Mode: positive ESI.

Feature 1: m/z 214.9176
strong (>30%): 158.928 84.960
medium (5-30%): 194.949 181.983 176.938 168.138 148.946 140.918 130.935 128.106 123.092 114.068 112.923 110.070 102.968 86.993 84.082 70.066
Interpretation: Losses from the precursor: C2H2O3 to 140.918. Retention time: 15 s.

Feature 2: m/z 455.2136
strong (>30%): 223.071 [C10H11N2O4+] 195.077 [C9H11N2O3+]
medium (5-30%): 322.140 [C15H20N3O5+] 294.144 [C14H20N3O4+] 224.074 196.080 116.071 [C5H10NO2+]
weak (<5%): 323.143 295.147 232.144 225.076 215.141 213.088 167.081 166.049 161.070 149.071 122.060
Interpretation: Tentative composition C20H31N4O8+. This ion alone may not settle the call. Estimated probability 0.53. Retention time: 189 s.

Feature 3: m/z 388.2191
strong (>30%): 157.097 [C7H13N2O2+] 129.101 [C6H13N2O+]
medium (5-30%): 245.089 [C8H13N4O5+] 214.118 [C9H16N3O3+] 212.101 203.081 [C11H11N2O2+] 196.113 [C14H14N+] 195.080 187.110 [C11H13N3+•] 167.083 136.076 [C8H10NO+] 129.066 [C5H9N2O2+] 116.071 [C5H10NO2+] 86.097 [C5H12N+] 84.081 [C5H10N+] 84.044 [C4H6NO+] 72.082 70.066 [C4H8N+]
Interpretation: C16H30N5O6+; most likely C16H29N5O6 as [M+H]+. No structure assigned. A better scan would help confirm this. Estimated probability 0.85. Retention time: 183 s.

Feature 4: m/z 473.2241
strong (>30%): 223.071 [C10H11N2O4+] 195.077 [C9H11N2O3+]
medium (5-30%): 322.141 [C15H20N3O5+] 294.145 [C14H20N3O4+] 224.074 196.080 116.071 [C5H10NO2+]
weak (<5%): 323.144 295.146 232.144 225.075 213.087 [C9H13N2O4+] 179.082 167.082 166.051 161.071 122.060 70.066
Interpretation: Tentative composition C20H33N4O9+. This ion alone may not settle the call. Estimated probability 0.54. Retention time: 186 s.

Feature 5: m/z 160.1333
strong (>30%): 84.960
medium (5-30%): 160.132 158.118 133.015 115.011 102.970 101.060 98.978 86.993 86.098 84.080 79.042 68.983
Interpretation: Ion formula C8H18NO2+; adduct and structure open. A better scan would help confirm this. Much of the strong signal is not assigned to this ion. Retention time: 17 s.

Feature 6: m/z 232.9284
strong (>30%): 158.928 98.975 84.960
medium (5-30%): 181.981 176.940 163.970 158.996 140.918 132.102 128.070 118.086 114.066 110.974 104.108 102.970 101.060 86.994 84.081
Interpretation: Reads as inorganic or metal-containing ion. A better scan would help confirm this. Estimated probability 0.78. Retention time: 15 s.

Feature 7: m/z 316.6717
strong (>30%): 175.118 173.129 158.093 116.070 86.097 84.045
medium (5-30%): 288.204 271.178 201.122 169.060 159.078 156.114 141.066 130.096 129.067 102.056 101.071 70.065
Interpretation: Small ions: 116.070 C5H10NO2+, 102.056 C4H8NO2+, 101.071 C4H9N2O+, 86.097 C5H12N+, 84.045 C4H6NO+, 70.065 C4H8N+. Retention time: 176 s.

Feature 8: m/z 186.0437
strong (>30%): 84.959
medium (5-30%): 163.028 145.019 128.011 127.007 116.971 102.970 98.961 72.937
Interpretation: Likely calcium adduct ion: CaC6H12NO3+. Estimated probability 0.84. Retention time: 143 s.

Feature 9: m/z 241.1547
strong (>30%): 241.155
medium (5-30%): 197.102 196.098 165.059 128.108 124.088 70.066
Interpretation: Tentative composition C12H21N2O3+. A better scan would help confirm this. Retention time: 38 s.

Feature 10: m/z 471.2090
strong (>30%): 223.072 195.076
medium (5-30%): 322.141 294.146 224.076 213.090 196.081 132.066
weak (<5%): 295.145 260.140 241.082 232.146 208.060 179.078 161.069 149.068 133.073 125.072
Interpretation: Small ions: 132.066 C5H10NO3+. Tentative formulas, best first: C20H31N4O9+ (97% of fragment height). Retention time: 173 s.

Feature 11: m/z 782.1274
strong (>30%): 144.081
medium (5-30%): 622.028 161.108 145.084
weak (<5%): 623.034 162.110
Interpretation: Small ions: 161.108 C10H13N2+, 144.081 C10H10N+. Retention time: 182 s.

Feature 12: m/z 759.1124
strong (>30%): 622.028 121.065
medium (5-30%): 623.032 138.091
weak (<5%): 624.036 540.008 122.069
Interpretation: Small ions: 138.091 C8H12NO+, 121.065 C8H9O+. Retention time: 30 s.

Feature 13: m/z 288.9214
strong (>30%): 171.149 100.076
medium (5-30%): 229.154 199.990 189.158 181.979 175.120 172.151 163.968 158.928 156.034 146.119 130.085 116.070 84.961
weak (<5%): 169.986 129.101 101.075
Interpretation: Unassigned. Retention time: 14 s.

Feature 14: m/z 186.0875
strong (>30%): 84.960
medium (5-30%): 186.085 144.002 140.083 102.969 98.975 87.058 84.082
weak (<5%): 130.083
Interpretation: Tentative composition C7H12N3O3+. The call may need more than this one scan. Much of the strong signal is not assigned to this ion. Retention time: 23 s.

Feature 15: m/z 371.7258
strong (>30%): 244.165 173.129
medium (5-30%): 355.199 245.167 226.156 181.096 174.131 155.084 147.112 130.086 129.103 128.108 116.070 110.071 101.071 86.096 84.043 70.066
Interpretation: Small ions: 130.086 C6H12NO2+, 129.103 C6H13N2O+, 116.070 C5H10NO2+, 110.071 C5H8N3+, 101.071 C4H9N2O+. Retention time: 191 s.

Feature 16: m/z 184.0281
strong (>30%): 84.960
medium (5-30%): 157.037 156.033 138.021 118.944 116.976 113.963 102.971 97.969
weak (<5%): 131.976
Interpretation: Reads as inorganic or metal-containing ion. Estimated probability 0.80. Retention time: 75 s.

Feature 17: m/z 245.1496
strong (>30%): 245.149 [C11H21N2O4+ (precursor)]
medium (5-30%): 158.082 [C7H12NO3+ (C4H9NO lost)] 140.071 [C7H10NO2+] 116.071 [C5H10NO2+] 114.055 [C5H8NO2+] 100.075 [C5H10NO+] 84.960 84.081 [C5H10N+] 70.066 [C4H8N+]
weak (<5%): 186.076 [C8H12NO4+ (C3H9N lost)] 184.965 130.090 115.055 113.036 112.112 [C7H14N+] 112.077 [C6H10NO+] 84.047 72.082 [C4H10N+]
Interpretation: C11H21N2O4+; most likely C11H21N2O4 as [M]+. No structure assigned. Estimated probability 0.90. Retention time: 25 s.
Possible structures for C11H21N2O4 [M]+ (probability): C[N+](C)(C)C(CO)C(=O)N1CCCC1C(=O)O (in silico), p=18%; something else, p=82%

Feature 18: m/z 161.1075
strong (>30%): 144.081 [C10H10N+ (NH3 lost)] 143.073 [C10H9N+•]
medium (5-30%): 145.084 117.069 [C9H9+ (CH4N2 lost)] 115.054 [C9H7+ (CH6N2 lost)] 91.054 [C7H7+ (C3H6N2 lost)]
weak (<5%): 155.061 142.066 129.054 128.054 127.054 118.069 116.057 103.055 [C8H7+ (C2H6N2 lost)]
Interpretation: Likely Tryptamine, NCCc1c[nH]c2ccccc12 (C10H12N2, [M+H]+). Estimated probability 0.83. Retention time: 181 s.
Possible structures for C10H12N2 [M+H]+ (probability): Tryptamine, NCCc1c[nH]c2ccccc12, p=83%; something else, p=17%

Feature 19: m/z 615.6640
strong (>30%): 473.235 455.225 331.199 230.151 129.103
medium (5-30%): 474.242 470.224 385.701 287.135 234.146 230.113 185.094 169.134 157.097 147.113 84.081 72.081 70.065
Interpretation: Small ions: 169.134 C9H17N2O+, 147.113 C6H15N2O2+, 129.103 C6H13N2O+, 84.081 C5H10N+, 72.081 C4H10N+, 70.065 C4H8N+. Retention time: 188 s.

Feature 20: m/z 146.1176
strong (>30%): 146.117 [C7H16NO2+ (precursor)] 144.103 87.044 [C4H7O2+ (C3H9N lost)]
medium (5-30%): 88.047 84.960 84.081 [C5H10N+ (C2H6O2 lost)] 84.045 [C4H6NO+ (C3H10O lost)]
weak (<5%): 144.046 118.086 113.031 112.112 112.022 102.970 86.993 86.096 [C5H12N+ (C2H4O2 lost)] 68.984 60.083 58.068
Interpretation: Tentatively Acetylcholine, CC(=O)OCC[N+](C)(C)C (C7H16NO2, [M]+). Estimated probability 0.56. Retention time: 16 s.
Possible structures for C7H16NO2 [M]+ (probability): Acetylcholine, CC(=O)OCC[N+](C)(C)C, p=56%; Deoxycarnitine, C[N+](C)(C)CCCC(=O)O, p=9%; something else, p=35%

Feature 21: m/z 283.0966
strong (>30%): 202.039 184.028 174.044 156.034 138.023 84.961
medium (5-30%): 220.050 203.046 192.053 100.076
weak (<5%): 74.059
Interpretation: Likely calcium adduct ion: CaC11H19N2O4+. Estimated probability 0.78. Retention time: 72 s.

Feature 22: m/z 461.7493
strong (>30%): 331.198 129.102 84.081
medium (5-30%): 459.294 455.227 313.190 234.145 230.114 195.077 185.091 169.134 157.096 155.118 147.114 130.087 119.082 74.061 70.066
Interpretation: Small ions: 169.134 C9H17N2O+, 155.118 C8H15N2O+, 130.087 C6H12NO2+, 129.102 C6H13N2O+, 119.082 C4H11N2O2+, 84.081 C5H10N+. Retention time: 187 s.

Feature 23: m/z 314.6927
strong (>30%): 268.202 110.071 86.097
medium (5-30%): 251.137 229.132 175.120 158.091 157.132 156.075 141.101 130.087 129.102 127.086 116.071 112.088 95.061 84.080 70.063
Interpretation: Small ions: 110.071 C5H8N3+, 95.061 C5H7N2+. Retention time: 184 s.

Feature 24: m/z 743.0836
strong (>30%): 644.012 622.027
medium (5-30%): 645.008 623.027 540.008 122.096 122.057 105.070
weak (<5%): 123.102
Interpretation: Small ions: 122.096 C8H12N+, 105.070 C8H9+. Retention time: 101 s.

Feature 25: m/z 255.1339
strong (>30%): 148.112 [C10H14N+]
medium (5-30%): 176.106 175.123 [C11H15N2+ (CH4O4 lost)] 160.102 158.096 [C11H12N+ (CH7NO4 lost)] 149.117 146.095 134.097 [C9H12N+] 133.089 [C9H11N+•] 132.081 [C9H10N+] 122.062 120.081 [C8H10N+] 94.067 84.081 [C5H10N+]
weak (<5%): 148.075 121.082 96.080 82.065
Interpretation: C12H19N2O4+; most likely C12H18N2O4 as [M+H]+. No structure assigned. Estimated probability 0.89. Retention time: 177 s.
Possible structures for C12H18N2O4 [M+H]+ (probability): pyrraline, NC(CCCCn1c(C=O)ccc1CO)C(=O)O, p=30%; something else, p=70%

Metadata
Organism: Acinonyx jubatus
Instrument: maXis
Study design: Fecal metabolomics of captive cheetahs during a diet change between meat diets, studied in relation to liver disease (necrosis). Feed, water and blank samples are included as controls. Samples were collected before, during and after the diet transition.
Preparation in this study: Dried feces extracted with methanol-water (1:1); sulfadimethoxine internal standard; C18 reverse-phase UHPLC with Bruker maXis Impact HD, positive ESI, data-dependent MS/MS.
This injection: treatment: original diet (Special Beef); health: healthy; method: C18 positive ESI maXis; material: feces
Title: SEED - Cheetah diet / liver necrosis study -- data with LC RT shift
